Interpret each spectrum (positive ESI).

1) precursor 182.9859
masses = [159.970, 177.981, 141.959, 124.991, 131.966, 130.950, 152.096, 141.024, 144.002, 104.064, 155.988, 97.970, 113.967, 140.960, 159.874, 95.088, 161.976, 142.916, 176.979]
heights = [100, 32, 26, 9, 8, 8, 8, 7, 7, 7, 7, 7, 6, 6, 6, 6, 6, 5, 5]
Likely inorganic or metal-containing ion. Observed at 5.8 min.

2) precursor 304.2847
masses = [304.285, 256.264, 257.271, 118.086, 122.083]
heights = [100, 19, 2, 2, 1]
[M+H]+ of C17H37NO3; a weak lead is N,N-bis(2-hydroxyethyl)tridecan-1-amine oxide, CCCCCCCCCCCCC[N+]([O-])(CCO)CCO or something close to it. Likely class: Organonitrogen compounds. Observed at 7.0 min.
Peak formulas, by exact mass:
- 304.285 C17H38NO3+ precursor
- 256.264 C16H34NO+ (loss of CH4O2)
- 118.086 C5H12NO2+ (loss of C12H26O)
Candidates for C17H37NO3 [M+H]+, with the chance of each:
- 40% N,N-bis(2-hydroxyethyl)tridecan-1-amine oxide, CCCCCCCCCCCCC[N+]([O-])(CCO)CCO
- 60% none of these

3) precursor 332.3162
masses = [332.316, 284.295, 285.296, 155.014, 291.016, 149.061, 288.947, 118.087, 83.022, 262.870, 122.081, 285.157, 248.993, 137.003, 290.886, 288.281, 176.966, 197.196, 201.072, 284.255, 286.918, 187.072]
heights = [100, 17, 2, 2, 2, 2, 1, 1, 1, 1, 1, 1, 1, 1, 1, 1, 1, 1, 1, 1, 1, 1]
Ion formula probably C19H42NO3+. Observed at 7.9 min.
Peak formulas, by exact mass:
- 332.316 C19H42NO3+ precursor
- 284.295 C18H38NO+ (loss of CH4O2)
- 122.081 C4H12NO3+
- 118.087 C5H12NO2+

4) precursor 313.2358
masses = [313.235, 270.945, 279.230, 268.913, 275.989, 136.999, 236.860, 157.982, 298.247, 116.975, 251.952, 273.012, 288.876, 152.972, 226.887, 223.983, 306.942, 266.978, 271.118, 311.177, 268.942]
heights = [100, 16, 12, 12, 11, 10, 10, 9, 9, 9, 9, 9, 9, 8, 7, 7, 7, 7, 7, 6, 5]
Ion formula probably C18H33O4+. This scan alone may not settle the call. Observed at 8.2 min.

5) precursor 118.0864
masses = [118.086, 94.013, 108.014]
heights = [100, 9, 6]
Ion formula probably C5H12NO2+. This scan alone may not settle the call. Observed at 9.0 min.

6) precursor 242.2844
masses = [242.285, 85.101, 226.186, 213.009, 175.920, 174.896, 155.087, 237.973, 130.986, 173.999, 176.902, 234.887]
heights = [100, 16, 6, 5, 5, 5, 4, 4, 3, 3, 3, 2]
The ion is C16H36N+. Observed at 9.5 min.

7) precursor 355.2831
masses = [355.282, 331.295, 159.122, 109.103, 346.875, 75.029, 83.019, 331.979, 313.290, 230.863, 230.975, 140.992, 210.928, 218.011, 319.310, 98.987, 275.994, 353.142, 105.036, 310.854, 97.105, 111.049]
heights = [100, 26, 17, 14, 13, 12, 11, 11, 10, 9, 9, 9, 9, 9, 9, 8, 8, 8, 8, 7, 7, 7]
Ion formula probably C21H39O4+. This scan alone may not settle the call. Observed at 9.5 min.

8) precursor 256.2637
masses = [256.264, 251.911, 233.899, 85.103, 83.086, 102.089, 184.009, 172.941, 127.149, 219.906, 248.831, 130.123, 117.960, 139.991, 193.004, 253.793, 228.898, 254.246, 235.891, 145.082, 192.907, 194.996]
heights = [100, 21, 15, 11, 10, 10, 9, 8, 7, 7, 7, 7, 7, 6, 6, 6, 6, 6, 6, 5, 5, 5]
Likely formula C16H33NO ([M+H]+, ion C16H34NO+). Observed at 9.8 min.

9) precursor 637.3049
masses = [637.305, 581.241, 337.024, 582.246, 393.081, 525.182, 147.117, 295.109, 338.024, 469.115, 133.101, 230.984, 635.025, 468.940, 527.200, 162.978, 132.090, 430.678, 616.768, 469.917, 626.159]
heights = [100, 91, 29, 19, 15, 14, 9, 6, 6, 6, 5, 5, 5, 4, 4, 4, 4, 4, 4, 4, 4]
Ion formula probably C33H51O8P2+. Observed at 10.6 min.
Peak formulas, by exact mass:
- 637.305 C33H51O8P2+ precursor
- 581.241 C29H43O8P2+ (loss of C4H8)
- 527.200 C25H37O8P2+ (loss of C8H14)
- 525.182 C25H35O8P2+ (loss of C8H16)
- 469.115 C21H27O8P2+ (loss of C12H24)
- 337.024 C11H15O8P2+
- 162.978 C4H4O5P+
- 147.117 C11H15+
- 133.101 C10H13+
Candidates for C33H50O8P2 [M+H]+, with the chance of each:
- 27% CC(C)(C)c1ccc(OP2(=O)OCC3(CO2)COP(=O)(Oc2ccc(C(C)(C)C)cc2C(C)(C)C)OC3)c(C(C)(C)C)c1
- 73% none of these

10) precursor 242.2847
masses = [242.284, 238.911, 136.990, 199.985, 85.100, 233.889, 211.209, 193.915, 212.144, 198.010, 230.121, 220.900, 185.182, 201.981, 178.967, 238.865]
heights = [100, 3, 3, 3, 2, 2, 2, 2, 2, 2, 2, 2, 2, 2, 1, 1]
Ion formula probably C16H36N+. Observed at 10.6 min.

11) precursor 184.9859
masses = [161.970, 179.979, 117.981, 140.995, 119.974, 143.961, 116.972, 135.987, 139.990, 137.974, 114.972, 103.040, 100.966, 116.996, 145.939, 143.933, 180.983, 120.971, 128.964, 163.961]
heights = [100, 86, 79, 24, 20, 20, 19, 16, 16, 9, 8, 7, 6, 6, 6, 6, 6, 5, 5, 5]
Likely inorganic or metal-containing ion. Observed at 11.0 min.

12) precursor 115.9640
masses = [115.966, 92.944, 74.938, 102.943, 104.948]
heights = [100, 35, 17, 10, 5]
Likely inorganic or metal-containing ion. This scan alone may not settle the call. Observed at 11.1 min.

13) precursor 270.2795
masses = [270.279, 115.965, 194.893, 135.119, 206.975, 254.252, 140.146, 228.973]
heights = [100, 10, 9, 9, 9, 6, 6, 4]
Ion formula probably C17H36NO+. This scan alone may not settle the call. Observed at 11.3 min.

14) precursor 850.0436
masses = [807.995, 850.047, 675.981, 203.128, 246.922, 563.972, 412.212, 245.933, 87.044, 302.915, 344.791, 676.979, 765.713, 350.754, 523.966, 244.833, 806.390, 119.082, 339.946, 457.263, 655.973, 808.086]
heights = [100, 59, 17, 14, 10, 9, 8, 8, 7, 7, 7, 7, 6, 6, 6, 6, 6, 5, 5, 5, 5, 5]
Precursor loses C3H6 to 807.995. Formula: undetermined. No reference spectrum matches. Observed at 11.4 min.

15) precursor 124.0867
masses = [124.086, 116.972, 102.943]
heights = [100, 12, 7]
Ion formula probably C6H10N3+. This scan alone may not settle the call. Observed at 11.6 min.

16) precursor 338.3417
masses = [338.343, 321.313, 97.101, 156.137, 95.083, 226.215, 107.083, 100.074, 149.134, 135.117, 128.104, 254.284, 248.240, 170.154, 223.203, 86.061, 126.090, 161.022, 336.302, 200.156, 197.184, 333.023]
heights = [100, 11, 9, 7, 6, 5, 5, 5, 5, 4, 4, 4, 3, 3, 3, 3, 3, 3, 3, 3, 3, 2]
Tentatively the lipid FA 22:1 amide (C22H43NO, [M+H]+). Observed at 11.8 min.

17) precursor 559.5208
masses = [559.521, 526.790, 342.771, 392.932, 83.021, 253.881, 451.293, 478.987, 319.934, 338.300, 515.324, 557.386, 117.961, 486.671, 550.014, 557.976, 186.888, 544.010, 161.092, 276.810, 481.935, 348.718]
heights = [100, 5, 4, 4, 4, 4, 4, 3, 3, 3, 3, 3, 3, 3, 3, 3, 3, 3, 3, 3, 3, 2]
Ion formula probably C34H68N2NaO2+. Another ion of the same compound would help confirm this. Observed at 11.8 min.

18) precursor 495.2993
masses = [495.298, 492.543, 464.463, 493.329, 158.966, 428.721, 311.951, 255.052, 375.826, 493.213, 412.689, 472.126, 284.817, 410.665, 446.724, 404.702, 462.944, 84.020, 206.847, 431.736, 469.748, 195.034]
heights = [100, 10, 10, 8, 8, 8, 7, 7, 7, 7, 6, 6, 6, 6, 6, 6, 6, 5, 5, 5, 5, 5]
The ion is C29H45NaO3P+. Another ion of the same compound would help confirm this. Observed at 11.9 min.

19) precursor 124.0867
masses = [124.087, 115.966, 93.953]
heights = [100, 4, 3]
The ion is C6H10N3+. This scan alone may not settle the call. Observed at 12.1 min.

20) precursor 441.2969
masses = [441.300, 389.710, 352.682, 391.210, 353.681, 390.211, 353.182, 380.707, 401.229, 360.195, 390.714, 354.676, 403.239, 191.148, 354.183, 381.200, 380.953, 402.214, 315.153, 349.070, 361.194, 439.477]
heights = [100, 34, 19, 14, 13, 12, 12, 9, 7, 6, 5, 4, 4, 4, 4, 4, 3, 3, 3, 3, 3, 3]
The ion is C26H42NaO4+. Another ion of the same compound would help confirm this. Some main peaks are unassigned, so the spectrum may be mixed. Observed at 12.3 min.

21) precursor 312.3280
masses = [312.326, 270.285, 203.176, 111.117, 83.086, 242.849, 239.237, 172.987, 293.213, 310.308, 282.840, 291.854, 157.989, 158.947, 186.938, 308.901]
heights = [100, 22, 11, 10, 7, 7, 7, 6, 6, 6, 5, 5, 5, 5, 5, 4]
Ion formula probably C20H42NO+. This scan alone may not settle the call. Observed at 12.5 min.

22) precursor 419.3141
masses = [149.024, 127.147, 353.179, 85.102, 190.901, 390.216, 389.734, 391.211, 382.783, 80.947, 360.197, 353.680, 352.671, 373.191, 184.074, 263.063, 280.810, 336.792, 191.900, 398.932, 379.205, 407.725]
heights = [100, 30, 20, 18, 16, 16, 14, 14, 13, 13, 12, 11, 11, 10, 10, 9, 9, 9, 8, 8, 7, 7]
Ion formula probably C26H43O4+. Likely class: Benzene and substituted derivatives. Observed at 12.5 min.
Peak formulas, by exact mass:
- 149.024 C8H5O3+
- 127.147 C9H19+
- 85.102 C6H13+

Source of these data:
Organism: Mus musculus
Mass spectrometer: maXis
Sample metadata: treatment: poly I:C, Streptococcus; material: urine
Study: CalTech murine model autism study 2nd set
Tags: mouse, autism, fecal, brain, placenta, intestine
